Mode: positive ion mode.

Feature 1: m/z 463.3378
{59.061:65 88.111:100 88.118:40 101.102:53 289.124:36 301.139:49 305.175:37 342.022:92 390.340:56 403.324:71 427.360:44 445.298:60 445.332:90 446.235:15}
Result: Mass differences fit HCl to 427.360. Small ions: 88.111 C5H14N+, 59.061 C2H7N2+. RT 2.9 min.

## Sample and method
Organism or sample type: Mus musculus
Run details: genotype: wild type; material: macrophages; treatment: BSA (control); method: QTOF positive mode
Study: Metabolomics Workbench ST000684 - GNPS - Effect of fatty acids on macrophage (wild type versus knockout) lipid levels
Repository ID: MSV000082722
